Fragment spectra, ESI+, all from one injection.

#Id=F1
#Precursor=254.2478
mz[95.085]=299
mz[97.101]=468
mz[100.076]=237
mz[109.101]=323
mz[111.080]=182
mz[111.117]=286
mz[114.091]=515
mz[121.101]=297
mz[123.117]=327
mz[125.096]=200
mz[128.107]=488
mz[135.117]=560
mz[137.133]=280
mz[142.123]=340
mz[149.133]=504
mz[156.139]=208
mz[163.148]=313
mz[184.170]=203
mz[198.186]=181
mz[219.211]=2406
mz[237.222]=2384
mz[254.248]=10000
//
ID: Fragments: 237.222 C16H29O+, 219.211 C16H27+. C16H32NO+; most likely C16H31NO as [M+H]+. No structure assigned. Observed at 30.8 min.

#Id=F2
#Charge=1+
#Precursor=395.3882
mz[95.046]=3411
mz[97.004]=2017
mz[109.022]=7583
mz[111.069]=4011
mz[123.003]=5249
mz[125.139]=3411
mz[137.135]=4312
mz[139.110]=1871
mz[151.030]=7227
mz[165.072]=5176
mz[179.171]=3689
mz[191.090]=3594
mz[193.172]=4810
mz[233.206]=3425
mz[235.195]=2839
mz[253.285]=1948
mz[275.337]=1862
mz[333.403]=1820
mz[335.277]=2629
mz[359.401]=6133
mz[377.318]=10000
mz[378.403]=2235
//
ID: Ion formula C26H51O2+; adduct and structure open. A better scan would help confirm this. Some main peaks are unassigned, so the spectrum may be mixed. Observed at 30.8 min.

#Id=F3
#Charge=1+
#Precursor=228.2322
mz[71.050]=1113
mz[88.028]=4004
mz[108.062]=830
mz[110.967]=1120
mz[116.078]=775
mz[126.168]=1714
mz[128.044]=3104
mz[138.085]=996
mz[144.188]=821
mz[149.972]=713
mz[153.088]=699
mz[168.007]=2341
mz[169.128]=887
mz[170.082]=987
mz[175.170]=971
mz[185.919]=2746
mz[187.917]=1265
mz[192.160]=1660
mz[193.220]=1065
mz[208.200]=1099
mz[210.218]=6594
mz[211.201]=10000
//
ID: Best ion formula, uncertain: C14H30NO+. Observed at 31.0 min.

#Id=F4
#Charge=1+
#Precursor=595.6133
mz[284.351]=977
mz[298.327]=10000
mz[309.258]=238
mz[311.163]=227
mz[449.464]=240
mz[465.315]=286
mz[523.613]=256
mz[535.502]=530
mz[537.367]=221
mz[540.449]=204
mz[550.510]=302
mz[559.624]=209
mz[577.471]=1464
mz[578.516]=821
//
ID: Best ion formula, uncertain: C38H79N2O2+. Some main peaks are unassigned, so the spectrum may be mixed. Observed at 31.0 min.

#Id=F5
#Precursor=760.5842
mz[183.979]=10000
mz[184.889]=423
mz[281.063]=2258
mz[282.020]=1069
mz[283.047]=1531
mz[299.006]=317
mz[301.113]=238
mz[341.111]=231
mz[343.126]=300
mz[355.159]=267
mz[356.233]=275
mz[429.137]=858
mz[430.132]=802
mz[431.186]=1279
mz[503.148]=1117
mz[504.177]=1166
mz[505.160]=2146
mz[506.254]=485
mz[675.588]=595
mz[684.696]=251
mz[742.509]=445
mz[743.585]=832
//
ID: A weak lead: PC 34:1, C42H83NO8P, [M]+. Observed at 31.1 min.

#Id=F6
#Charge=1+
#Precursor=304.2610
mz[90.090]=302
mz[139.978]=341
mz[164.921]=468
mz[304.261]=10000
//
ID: Ion formula C18H35NNaO+; adduct and structure open. This ion alone may not settle the call. Observed at 31.1 min.

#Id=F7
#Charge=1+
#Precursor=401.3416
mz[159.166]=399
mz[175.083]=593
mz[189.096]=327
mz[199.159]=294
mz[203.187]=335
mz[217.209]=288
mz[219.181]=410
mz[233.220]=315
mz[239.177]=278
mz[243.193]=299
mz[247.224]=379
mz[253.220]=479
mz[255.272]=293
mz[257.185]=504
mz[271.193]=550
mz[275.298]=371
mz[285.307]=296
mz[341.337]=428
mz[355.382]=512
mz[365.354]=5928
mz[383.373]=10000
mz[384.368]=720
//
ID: Ion formula C27H45O2+; adduct and structure open. A better scan would help confirm this. Some main peaks are unassigned, so the spectrum may be mixed. Observed at 31.2 min.

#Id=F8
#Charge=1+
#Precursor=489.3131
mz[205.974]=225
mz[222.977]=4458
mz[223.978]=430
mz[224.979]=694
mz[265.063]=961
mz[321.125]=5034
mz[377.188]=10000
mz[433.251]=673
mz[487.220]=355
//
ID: Main product ions: 433.251 C25H38O4P+, 377.188 C21H30O4P+, 321.125 C17H22O4P+, 265.063 C13H14O4P+. C29H46O4P+; most likely C29H45O4P as [M+H]+. No structure assigned. Observed at 31.3 min.
Chance of each structure for C29H45O4P [M+H]+: 0.37 bis(2,4-ditert-butylphenyl) methyl phosphate, COP(=O)(Oc1ccc(C(C)(C)C)cc1C(C)(C)C)Oc1ccc(C(C)(C)C)cc1C(C)(C)C; 0.63 not listed

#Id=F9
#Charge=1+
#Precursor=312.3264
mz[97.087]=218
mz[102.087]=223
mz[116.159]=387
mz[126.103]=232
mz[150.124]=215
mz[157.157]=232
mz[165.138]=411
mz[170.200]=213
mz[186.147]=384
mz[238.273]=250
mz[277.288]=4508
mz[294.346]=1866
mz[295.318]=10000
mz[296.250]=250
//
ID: Best ion formula, uncertain: C20H42NO+. A better scan would help confirm this. Observed at 31.4 min.

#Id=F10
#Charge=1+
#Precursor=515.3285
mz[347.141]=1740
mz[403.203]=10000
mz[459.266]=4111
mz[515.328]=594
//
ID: C31H48O4P+; most likely C31H47O4P as [M+H]+. No structure assigned. Observed at 31.4 min.

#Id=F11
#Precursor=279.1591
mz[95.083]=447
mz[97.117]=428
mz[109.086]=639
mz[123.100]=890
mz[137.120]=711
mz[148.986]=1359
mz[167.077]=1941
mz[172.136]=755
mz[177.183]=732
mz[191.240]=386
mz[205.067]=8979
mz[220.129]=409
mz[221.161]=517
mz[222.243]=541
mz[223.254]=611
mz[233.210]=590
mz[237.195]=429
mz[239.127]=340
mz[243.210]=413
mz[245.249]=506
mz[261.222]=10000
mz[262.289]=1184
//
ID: Ion formula C16H23O4+; adduct and structure open. A better scan would help confirm this. Some main peaks are unassigned, so the spectrum may be mixed. Observed at 31.5 min.

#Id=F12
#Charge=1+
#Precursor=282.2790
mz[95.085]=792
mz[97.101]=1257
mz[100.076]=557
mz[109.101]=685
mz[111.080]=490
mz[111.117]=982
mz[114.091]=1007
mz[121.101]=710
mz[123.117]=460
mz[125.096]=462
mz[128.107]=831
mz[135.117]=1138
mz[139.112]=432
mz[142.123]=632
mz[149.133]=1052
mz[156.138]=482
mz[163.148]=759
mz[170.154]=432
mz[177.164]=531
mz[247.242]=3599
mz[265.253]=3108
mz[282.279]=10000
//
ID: Fragments: 265.253 C18H33O+, 247.242 C18H31+, 135.117 C10H15+, 97.101 C7H13+. A weak lead: FA 18:1 amide, C18H35NO, [M+H]+. Observed at 31.5 min.

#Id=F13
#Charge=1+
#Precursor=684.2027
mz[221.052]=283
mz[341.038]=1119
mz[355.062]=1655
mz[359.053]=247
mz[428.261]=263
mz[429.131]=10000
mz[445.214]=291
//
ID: Likely siloxane background ion. A better scan would help confirm this. Observed at 31.5 min.

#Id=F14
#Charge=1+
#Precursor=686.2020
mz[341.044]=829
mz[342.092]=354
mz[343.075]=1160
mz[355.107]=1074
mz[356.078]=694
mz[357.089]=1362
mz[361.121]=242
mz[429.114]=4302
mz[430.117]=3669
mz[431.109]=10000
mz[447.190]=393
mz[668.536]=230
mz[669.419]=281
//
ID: Likely siloxane background ion. A better scan would help confirm this. Observed at 31.6 min.

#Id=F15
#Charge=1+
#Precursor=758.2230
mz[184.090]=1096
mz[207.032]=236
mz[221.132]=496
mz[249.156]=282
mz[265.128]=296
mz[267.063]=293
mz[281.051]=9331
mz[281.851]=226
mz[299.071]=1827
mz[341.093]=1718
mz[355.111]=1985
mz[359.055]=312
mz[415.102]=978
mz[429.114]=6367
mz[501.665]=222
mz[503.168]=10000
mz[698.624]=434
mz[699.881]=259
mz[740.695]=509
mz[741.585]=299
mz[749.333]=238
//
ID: Likely siloxane background ion. A better scan would help confirm this. Observed at 31.7 min.

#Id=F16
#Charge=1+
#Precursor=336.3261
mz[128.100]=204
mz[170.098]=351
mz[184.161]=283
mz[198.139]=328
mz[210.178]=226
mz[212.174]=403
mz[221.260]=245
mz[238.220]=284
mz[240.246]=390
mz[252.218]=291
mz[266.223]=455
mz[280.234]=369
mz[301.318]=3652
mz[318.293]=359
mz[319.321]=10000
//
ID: Ion formula C22H42NO+; adduct and structure open. A better scan would help confirm this. Observed at 31.8 min.

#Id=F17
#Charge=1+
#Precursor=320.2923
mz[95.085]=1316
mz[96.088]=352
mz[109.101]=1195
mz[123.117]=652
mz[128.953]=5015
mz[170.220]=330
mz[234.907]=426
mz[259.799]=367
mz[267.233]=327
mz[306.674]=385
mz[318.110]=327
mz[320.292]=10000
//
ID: Best ion formula, uncertain: C19H39NNaO+. This ion alone may not settle the call. Observed at 31.8 min.

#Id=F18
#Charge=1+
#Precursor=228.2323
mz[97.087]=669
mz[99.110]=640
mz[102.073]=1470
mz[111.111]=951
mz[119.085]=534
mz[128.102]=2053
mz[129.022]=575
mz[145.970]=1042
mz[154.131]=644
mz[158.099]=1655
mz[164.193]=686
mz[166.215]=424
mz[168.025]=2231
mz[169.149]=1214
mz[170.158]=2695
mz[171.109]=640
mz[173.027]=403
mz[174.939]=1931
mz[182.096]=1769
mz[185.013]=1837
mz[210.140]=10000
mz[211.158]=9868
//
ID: Ion formula C14H30NO+; adduct and structure open. A better scan would help confirm this. Observed at 31.9 min.

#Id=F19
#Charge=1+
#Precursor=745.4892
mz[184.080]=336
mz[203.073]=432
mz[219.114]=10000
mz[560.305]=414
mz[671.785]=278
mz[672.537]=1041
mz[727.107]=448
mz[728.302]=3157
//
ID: Best ion formula, uncertain: C44H65N4O6+. This ion alone may not settle the call. Observed at 32.0 min.

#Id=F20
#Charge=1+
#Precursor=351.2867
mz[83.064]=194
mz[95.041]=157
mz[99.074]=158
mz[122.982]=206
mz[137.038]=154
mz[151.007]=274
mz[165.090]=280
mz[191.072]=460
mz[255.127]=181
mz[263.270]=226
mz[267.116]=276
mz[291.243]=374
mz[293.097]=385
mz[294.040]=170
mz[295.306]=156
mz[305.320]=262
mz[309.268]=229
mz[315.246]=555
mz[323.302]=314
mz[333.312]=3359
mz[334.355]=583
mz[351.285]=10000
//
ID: Best ion formula, uncertain: C20H40NaO3+. This ion alone may not settle the call. Observed at 32.0 min.

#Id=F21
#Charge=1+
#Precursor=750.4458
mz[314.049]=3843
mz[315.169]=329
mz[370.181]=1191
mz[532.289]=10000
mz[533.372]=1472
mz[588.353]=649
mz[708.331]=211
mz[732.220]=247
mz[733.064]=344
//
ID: C44H61N3NaO6+; most likely C44H61N3O6 as [M+Na]+. No structure assigned. A better scan would help confirm this. Observed at 32.0 min.
Chance of each structure for C44H61N3O6 [M+Na]+: 0.17 CC(C)(C)c1cc(Cn2c(=O)n(Cc3cc(C(C)(C)C)c(O)c(C(C)(C)C)c3)c(=O)n(Cc3cc(C(C)(C)C)c(O)c(C(C)(C)C)c3)c2=O)ccc1O; 0.83 not listed

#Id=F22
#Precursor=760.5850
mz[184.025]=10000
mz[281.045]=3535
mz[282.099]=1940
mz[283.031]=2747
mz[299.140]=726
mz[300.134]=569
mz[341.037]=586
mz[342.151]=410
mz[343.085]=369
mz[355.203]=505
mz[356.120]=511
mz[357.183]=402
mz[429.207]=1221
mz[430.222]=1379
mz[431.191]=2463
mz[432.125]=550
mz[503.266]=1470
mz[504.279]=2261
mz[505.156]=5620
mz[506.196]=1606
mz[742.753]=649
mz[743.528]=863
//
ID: Assigned ions: 357.183 C18H30O5P+, 355.203 C19H32O4P+, 299.140 C15H24O4P+, 184.025 C7H6NO5+. Probably PC 34:1, C42H82NO8P, as [M+H]+. Observed at 32.1 min.

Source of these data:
Organism: Homo sapiens
Mass spectrometer: LTQ Orbitrap Velos
Study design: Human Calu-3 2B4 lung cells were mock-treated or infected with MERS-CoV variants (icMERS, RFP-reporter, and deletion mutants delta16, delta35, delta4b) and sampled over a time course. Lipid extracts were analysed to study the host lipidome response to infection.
Sample: time: 18 hours; material: Calu-3 2B4 cells; method: lipidomics, positive mode; treatment: MERS-CoV delta16 mutant infection
Data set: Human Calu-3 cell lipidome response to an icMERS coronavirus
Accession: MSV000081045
